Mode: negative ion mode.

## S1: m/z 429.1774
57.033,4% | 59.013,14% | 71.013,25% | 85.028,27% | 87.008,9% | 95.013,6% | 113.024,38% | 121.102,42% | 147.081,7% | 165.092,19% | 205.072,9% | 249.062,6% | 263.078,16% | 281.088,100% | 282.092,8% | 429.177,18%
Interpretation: Peaks explained: 281.088 C10H17O9-, 263.078 C10H15O8-, 249.062 C9H13O8-, 205.072 C8H13O6-, 165.092 C10H13O2-, 147.081 C10H11O-. Tentative composition C20H29O10-. CE 27.5.

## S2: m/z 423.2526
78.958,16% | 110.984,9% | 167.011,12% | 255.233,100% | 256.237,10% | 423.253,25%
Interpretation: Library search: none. Candidate ion formulas, none certain: C20H40O7P- 0.46. CE 27.5.

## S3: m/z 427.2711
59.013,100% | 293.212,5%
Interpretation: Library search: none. Candidate ion formulas, none certain: C24H35N4O3- 0.43. CE 27.5.

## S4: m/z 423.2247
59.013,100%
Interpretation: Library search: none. Candidate ion formulas, none certain: C20H31N4O6- 0.18. CE 27.5.

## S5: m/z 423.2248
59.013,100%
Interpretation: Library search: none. Candidate ion formulas, none certain: C20H31N4O6- 0.14. CE 27.5.

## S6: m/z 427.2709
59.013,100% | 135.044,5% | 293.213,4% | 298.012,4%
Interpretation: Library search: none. Candidate ion formulas, none certain: C24H35N4O3- 0.14. CE 27.5.

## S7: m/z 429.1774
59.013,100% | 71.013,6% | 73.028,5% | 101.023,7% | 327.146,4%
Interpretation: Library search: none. Candidate ion formulas, none certain: C21H25N4O6- 0.09. CE 27.5.

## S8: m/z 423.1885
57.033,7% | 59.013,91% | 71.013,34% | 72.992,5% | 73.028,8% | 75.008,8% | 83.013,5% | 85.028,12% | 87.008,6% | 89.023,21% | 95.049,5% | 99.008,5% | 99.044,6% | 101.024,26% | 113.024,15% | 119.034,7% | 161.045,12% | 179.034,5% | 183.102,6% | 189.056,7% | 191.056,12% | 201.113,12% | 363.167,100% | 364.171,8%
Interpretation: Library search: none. Candidate ion formulas, none certain: C19H27N4O7- 0.25. CE 27.5.

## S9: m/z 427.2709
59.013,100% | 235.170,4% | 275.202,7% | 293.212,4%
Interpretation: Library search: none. Candidate ion formulas, none certain: C24H35N4O3- 0.26. CE 27.5.

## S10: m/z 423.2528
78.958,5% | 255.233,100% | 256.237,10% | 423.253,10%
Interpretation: Tentatively CCCCCCCCCCCCCCCC(=O)OCC(O)COP(=O)(O)OC or a related isomer (C20H41O7P, [M-H]-). Likely class: Glycerophospholipids. CE 27.5.
Candidates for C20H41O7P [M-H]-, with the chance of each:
  CCCCCCCCCCCCCCCC(=O)OCC(O)COP(=O)(O)OC (56%)
  CCCCCCCCCCCCCCCC(=O)OC(CO)COP(=O)(O)OC (in silico) (4%)
  (2-methoxy-3-phosphonooxypropyl) hexadecanoate, CCCCCCCCCCCCCCCC(=O)OCC(COP(=O)(O)O)OC (4%)
  none of these (36%)

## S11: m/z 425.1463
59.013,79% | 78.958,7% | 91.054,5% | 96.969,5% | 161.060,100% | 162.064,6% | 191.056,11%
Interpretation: Fragment formulas: 191.056 C7H11O6-, 161.060 C10H9O2-. Tentative composition C20H25O10-. CE 27.5.

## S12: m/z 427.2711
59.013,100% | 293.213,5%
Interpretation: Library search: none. Candidate ion formulas, none certain: C24H35N4O3- 0.38. CE 27.5.

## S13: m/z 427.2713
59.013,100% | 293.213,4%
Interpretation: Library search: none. Candidate ion formulas, none certain: C24H35N4O3- 0.32. CE 27.5.

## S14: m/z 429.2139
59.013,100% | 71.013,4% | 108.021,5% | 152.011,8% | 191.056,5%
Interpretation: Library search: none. Candidate ion formulas, none certain: C22H29N4O5- 0.26. CE 27.5.

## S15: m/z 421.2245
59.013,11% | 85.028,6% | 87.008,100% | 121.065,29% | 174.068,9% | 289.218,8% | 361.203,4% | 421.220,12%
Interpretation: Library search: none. Candidate ion formulas, none certain: C24H29N4O3- 0.75. Top candidate: [M-H]- of C24H30N4O3. If C24H29N4O3-: assigned ions: 361.203 C22H25N4O-, 174.068 C9H8N3O-. CE 27.5.

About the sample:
Source given for the study: Solidago canadensis
Acquired on: Q Exactive
Study: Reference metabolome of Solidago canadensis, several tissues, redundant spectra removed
